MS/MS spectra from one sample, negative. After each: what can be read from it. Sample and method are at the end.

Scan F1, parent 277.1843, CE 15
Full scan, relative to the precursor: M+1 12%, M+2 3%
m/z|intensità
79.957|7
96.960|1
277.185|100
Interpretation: C14H29O3S-; most likely C14H30O3S as [M-H]-. No structure assigned. This scan alone may not settle the call. Retention time: 9.2 min.
Chance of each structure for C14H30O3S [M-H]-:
- tetradecane-1-sulfonic acid, CCCCCCCCCCCCCCS(=O)(=O)O: 0.42
- tetradecane-6-sulfonic acid, CCCCCCCCC(CCCCC)S(=O)(=O)O: 0.03
- tetradecane-5-sulfonic acid, CCCCCCCCCC(CCCC)S(=O)(=O)O: 0.03
- not listed: 0.52

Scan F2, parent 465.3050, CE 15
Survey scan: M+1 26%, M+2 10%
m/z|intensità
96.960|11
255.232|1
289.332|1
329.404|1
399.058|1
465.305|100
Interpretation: C27H45O4S-; most likely C27H46O4S as [M-H]-. No structure assigned. Retention time: 9.7 min.
Annotated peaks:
- 465.305: C27H45O4S- (precursor)
- 255.232: C16H31O2-
- 96.960: HO4S-
Chance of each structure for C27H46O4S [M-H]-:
- cholesterol sulfate, CC(C)CCCC(C)C1CCC2C3CC=C4CC(OS(=O)(=O)O)CCC4(C)C3CCC12C: 0.32
- CC(CCC(C)(C)C)C1CCC2C3CC=C4CC(OS(=O)(=O)O)CCC4(C)C3CCC12C: 0.12
- CC(C)CCCC(C)C1CC2C3CC=C4CC(OS(=O)(=O)O)CCC4(C)C3CCC2(C)C1: 0.08
- CC(C)CCCC(C)C1CCC2C3CC=C4CCCC(OS(=O)(=O)O)C4(C)C3CCC12C: 0.07
- CC(C)CCCC(C)C1CCC2C3CC=C4C(OS(=O)(=O)O)CCCC4(C)C3CCC12C: 0.05
- not listed: 0.36

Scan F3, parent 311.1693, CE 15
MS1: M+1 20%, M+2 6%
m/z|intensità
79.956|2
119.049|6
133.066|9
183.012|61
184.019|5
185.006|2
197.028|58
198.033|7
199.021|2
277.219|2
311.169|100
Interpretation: C17H27O3S-; most likely C17H28O3S as [M-H]-. No structure assigned. This scan alone may not settle the call. Retention time: 9.3 min.
Annotated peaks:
- 311.169: C17H27O3S- (precursor)
- 197.028: C9H9O3S-
- 183.012: C8H7O3S-
- 133.066: C9H9O-
- 119.049: C8H7O-

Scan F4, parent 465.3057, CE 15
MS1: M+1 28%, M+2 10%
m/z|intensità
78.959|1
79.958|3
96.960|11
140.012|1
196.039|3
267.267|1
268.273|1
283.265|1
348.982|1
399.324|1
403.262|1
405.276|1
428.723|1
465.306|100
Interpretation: Tentatively cholesterol sulfate, CC(C)CCCC(C)C1CCC2C3CC=C4CC(OS(=O)(=O)O)CCC4(C)C3CCC12C or a related isomer (C27H46O4S, [M-H]-). This scan alone may not settle the call. Retention time: 9.3 min.
Annotated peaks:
- 465.306: C27H45O4S- (precursor)
- 283.265: C18H35O2-
- 140.012: C6H4O4-•
- 96.960: HO4S-
Chance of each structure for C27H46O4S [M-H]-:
- cholesterol sulfate, CC(C)CCCC(C)C1CCC2C3CC=C4CC(OS(=O)(=O)O)CCC4(C)C3CCC12C: 0.29
- CC(C)CCCC(C)C1CCC2C3CC=C4C(OS(=O)(=O)O)CCCC4(C)C3CCC12C: 0.13
- CC(CCC(C)(C)C)C1CCC2C3CC=C4CC(OS(=O)(=O)O)CCC4(C)C3CCC12C: 0.09
- CC(C)CCCC(C)C1CCC2C3CC=C4CCCC(OS(=O)(=O)O)C4(C)C3CCC12C: 0.09
- CC(C)CCCC(C)C1CC2C3CC=C4CC(OS(=O)(=O)O)CCC4(C)C3CCC2(C)C1: 0.09
- not listed: 0.31

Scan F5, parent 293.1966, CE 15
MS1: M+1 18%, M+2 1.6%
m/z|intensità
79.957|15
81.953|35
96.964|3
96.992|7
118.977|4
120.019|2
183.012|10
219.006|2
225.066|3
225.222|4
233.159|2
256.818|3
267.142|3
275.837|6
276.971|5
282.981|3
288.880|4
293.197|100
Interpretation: Ion formula probably C15H31O3S-. What was isolated is the M+2 isotope of that ion. Retention time: 10.5 min.

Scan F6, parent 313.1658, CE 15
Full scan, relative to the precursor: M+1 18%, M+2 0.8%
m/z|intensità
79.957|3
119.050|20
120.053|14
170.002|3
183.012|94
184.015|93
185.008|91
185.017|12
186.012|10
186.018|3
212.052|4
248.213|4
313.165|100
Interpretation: Composition C17H27O3S-; not identified further. What was isolated is the M+2 isotope of that ion. Retention time: 10.5 min.

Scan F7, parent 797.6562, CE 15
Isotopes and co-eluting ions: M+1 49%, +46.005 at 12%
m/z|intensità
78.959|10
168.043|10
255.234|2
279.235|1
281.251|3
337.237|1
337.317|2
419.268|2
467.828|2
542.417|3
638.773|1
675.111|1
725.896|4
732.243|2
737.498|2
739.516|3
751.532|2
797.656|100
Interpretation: C46H90N2O6P-; most likely C46H91N2O6P as [M-H]-. No structure assigned. Retention time: 10.4 min.

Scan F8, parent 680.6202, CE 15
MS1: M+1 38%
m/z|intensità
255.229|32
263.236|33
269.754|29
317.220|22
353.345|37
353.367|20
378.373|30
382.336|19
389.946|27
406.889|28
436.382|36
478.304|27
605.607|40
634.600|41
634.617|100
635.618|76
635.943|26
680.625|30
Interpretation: Composition C42H82NO5-; not identified further. This scan alone may not settle the call. Retention time: 10.1 min.

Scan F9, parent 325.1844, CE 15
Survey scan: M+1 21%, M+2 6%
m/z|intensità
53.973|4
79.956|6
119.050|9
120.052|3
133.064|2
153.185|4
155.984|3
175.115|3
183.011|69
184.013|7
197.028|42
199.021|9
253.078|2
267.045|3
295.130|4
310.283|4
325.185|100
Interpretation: Composition C18H29O3S-; not identified further. This scan alone may not settle the call. Retention time: 11.2 min.
Annotated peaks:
- 325.185: C18H29O3S- (precursor)
- 197.028: C9H9O3S-
- 183.011: C8H7O3S-
- 119.050: C8H7O-

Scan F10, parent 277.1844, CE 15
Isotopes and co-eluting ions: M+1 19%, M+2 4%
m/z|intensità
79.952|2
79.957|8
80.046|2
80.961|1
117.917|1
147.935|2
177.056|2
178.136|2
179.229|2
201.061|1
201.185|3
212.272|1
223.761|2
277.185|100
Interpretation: Composition C14H29O3S-; not identified further. This scan alone may not settle the call. Retention time: 11.0 min.

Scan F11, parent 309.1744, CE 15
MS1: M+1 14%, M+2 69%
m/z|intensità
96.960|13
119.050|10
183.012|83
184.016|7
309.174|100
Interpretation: Ion formula probably C14H29O5S-. Retention time: 10.8 min.

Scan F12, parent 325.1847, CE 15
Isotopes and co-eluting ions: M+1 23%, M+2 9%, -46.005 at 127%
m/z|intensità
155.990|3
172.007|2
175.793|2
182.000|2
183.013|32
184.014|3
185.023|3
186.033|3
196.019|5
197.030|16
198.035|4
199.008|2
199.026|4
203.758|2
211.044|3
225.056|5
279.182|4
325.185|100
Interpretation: Composition C18H29O3S-; not identified further. This scan alone may not settle the call. Retention time: 10.8 min.

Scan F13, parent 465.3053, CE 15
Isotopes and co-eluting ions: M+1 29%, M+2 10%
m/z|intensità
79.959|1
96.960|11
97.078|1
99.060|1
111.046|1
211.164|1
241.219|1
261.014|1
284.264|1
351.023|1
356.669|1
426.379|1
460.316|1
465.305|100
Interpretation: Tentatively cholesterol sulfate, CC(C)CCCC(C)C1CCC2C3CC=C4CC(OS(=O)(=O)O)CCC4(C)C3CCC12C or a related isomer (C27H46O4S, [M-H]-). Likely class: Steroids and steroid derivatives. Retention time: 10.1 min.
Annotated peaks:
- 465.305: C27H45O4S- (precursor)
- 96.960: HO4S-
Chance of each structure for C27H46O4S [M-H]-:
- cholesterol sulfate, CC(C)CCCC(C)C1CCC2C3CC=C4CC(OS(=O)(=O)O)CCC4(C)C3CCC12C: 0.14
- CC(CCC(C)(C)C)C1CCC2C3CC=C4CC(OS(=O)(=O)O)CCC4(C)C3CCC12C: 0.09
- CC(C)CCCC(C)C1CCC2C3CC=C4C(OS(=O)(=O)O)CCCC4(C)C3CCC12C: 0.06
- CC(C)CCCC(C)C1CC2C3CC=C4CC(OS(=O)(=O)O)CCC4(C)C3CCC2(C)C1: 0.05
- not listed: 0.66

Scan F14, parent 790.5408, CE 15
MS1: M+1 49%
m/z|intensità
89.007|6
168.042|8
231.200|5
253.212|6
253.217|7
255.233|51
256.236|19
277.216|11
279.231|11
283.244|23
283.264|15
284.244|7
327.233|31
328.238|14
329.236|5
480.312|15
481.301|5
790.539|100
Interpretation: Ion formula probably C45H77NO8P-. Likely class: Glycerophospholipids. Retention time: 11.0 min.
Annotated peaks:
- 790.539: C45H77NO8P- (precursor)
- 480.312: C30H42NO4-
- 327.233: C22H31O2-
- 283.264: C18H35O2-
- 283.244: C21H31-
- 277.216: C18H29O2-
- 255.233: C16H31O2-
- 253.217: C16H29O2-
- 231.200: C16H25N-•
- 168.042: C8H8O4-•
Chance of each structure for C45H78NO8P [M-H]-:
- PE-NMe2(22:6(4Z,7Z,10Z,13Z,16Z,19Z)/16:0), CCC=CCC=CCC=CCC=CCC=CCC=CCCC(=O)OCC(COP(=O)(O)OCCN(C)C)OC(=O)CCCCCCCCCCCCCCC: 0.20
- PE-NMe2(16:0/22:6(4Z,7Z,10Z,13Z,16Z,19Z)), CCC=CCC=CCC=CCC=CCC=CCC=CCCC(=O)OC(COC(=O)CCCCCCCCCCCCCCC)COP(=O)(O)OCCN(C)C: 0.12
- not listed: 0.68

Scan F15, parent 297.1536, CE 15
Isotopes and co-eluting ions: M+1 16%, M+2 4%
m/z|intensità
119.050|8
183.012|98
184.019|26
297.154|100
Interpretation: C16H25O3S-; most likely C16H26O3S as [M-H]-. No structure assigned. This scan alone may not settle the call. Retention time: 9.3 min.
Annotated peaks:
- 297.154: C16H25O3S- (precursor)
- 183.012: C8H7O3S-
- 119.050: C8H7O-
Chance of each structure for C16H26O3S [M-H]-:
- 4-decan-5-ylbenzenesulfonic acid, CCCCCC(CCCC)c1ccc(S(=O)(=O)O)cc1: 0.12
- 4-decan-3-ylbenzenesulfonic acid, CCCCCCCC(CC)c1ccc(S(=O)(=O)O)cc1: 0.04
- C10-LAS, CCCCCCC(CCC)c1ccc(S(=O)(=O)O)cc1: 0.03
- not listed: 0.81

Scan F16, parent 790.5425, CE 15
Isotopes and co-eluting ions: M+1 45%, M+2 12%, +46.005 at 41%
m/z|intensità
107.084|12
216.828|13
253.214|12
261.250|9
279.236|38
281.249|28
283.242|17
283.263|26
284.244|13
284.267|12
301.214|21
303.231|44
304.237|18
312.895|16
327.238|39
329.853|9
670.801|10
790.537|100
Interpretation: Composition C45H77NO8P-; not identified further. This scan alone may not settle the call. Retention time: 10.8 min.

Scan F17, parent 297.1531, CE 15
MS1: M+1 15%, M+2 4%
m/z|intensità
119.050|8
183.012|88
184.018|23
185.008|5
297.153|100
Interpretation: Tentatively 4-decan-3-ylbenzenesulfonic acid, CCCCCCCC(CC)c1ccc(S(=O)(=O)O)cc1 or a related isomer (C16H26O3S, [M-H]-). Retention time: 9.1 min.
Annotated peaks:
- 297.153: C16H25O3S- (precursor)
- 183.012: C8H7O3S-
- 119.050: C8H7O-
Chance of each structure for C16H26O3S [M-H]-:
- 4-decan-5-ylbenzenesulfonic acid, CCCCCC(CCCC)c1ccc(S(=O)(=O)O)cc1: 0.13
- 4-decan-3-ylbenzenesulfonic acid, CCCCCCCC(CC)c1ccc(S(=O)(=O)O)cc1: 0.04
- C10-LAS, CCCCCCC(CCC)c1ccc(S(=O)(=O)O)cc1: 0.04
- not listed: 0.79

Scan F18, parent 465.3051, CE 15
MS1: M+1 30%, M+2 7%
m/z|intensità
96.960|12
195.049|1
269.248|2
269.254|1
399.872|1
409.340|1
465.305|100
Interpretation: Tentatively cholesterol sulfate, CC(C)CCCC(C)C1CCC2C3CC=C4CC(OS(=O)(=O)O)CCC4(C)C3CCC12C or a related isomer (C27H46O4S, [M-H]-). Likely class: Steroids and steroid derivatives. Retention time: 9.0 min.
Annotated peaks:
- 465.305: C27H45O4S- (precursor)
- 269.248: C17H33O2-
- 195.049: C10H11O2S-
- 96.960: HO4S-
Chance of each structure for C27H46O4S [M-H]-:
- cholesterol sulfate, CC(C)CCCC(C)C1CCC2C3CC=C4CC(OS(=O)(=O)O)CCC4(C)C3CCC12C: 0.46
- CC(CCC(C)(C)C)C1CCC2C3CC=C4CC(OS(=O)(=O)O)CCC4(C)C3CCC12C: 0.09
- CC(C)CCCC(C)C1CC2C3CC=C4CC(OS(=O)(=O)O)CCC4(C)C3CCC2(C)C1: 0.06
- CC(C)CCCC(C)C1CCC2C3CC=C4CCCC(OS(=O)(=O)O)C4(C)C3CCC12C: 0.06
- 5a-cholest-7-en-3b-ol sulfate, CC(C)CCCC(C)C1CCC2C3=CCC4CC(OS(=O)(=O)O)CCC4(C)C3CCC21C: 0.04
- not listed: 0.29

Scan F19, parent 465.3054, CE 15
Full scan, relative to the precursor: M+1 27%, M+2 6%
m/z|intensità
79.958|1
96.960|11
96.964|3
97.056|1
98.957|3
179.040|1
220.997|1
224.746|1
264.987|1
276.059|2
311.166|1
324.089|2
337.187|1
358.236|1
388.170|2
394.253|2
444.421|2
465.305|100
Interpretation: Tentatively cholesterol sulfate, CC(C)CCCC(C)C1CCC2C3CC=C4CC(OS(=O)(=O)O)CCC4(C)C3CCC12C or a related isomer (C27H46O4S, [M-H]-). Retention time: 10.2 min.

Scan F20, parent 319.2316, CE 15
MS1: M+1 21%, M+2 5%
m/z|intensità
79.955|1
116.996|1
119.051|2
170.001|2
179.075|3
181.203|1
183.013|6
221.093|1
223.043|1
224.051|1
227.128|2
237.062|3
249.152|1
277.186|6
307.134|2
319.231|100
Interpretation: Ion formula probably C17H35O3S-. This ion alone may not settle the call. Retention time: 10.2 min.

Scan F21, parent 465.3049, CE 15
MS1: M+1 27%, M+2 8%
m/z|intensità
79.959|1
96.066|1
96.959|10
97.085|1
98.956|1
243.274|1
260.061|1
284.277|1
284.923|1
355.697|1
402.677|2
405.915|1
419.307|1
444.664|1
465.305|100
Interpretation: Composition C27H45O4S-; not identified further. This scan alone may not settle the call. Retention time: 9.1 min.

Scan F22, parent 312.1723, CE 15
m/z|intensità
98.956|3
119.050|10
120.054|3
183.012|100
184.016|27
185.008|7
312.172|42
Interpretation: C17H27O3S-; most likely C17H28O3S as [M-H]-. No structure assigned. What was isolated is the M+1 isotope of that ion. Retention time: 10.9 min.

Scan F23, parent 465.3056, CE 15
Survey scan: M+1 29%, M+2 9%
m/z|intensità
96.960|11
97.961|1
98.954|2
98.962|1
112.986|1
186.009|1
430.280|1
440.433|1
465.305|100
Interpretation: C27H45O4S-; most likely C27H46O4S as [M-H]-. No structure assigned. This scan alone may not settle the call. Retention time: 9.9 min.
Annotated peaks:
- 465.305: C27H45O4S- (precursor)
- 96.960: HO4S-
Chance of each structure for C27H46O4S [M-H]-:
- cholesterol sulfate, CC(C)CCCC(C)C1CCC2C3CC=C4CC(OS(=O)(=O)O)CCC4(C)C3CCC12C: 0.29
- CC(CCC(C)(C)C)C1CCC2C3CC=C4CC(OS(=O)(=O)O)CCC4(C)C3CCC12C: 0.11
- CC(C)CCCC(C)C1CC2C3CC=C4CC(OS(=O)(=O)O)CCC4(C)C3CCC2(C)C1: 0.07
- CC(C)CCCC(C)C1CCC2C3CC=C4CCCC(OS(=O)(=O)O)C4(C)C3CCC12C: 0.06
- CC(C)CCCC(C)C1CCC2C3CC=C4C(OS(=O)(=O)O)CCCC4(C)C3CCC12C: 0.05
- not listed: 0.42

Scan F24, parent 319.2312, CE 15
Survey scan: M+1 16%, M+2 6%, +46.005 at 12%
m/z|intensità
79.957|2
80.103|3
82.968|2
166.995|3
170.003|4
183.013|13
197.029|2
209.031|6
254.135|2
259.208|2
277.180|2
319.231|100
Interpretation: Ion formula probably C17H35O3S-. This ion alone may not settle the call. Retention time: 10.4 min.

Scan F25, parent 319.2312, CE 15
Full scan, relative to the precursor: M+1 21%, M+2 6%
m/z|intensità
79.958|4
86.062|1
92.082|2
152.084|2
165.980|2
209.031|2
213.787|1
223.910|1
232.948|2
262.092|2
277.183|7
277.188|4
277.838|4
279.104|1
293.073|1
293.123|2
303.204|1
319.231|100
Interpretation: Mass differences fit C3H6 to 277.183. Retention time: 9.9 min.

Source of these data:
MS platform: Waters SYNAPT G2-S
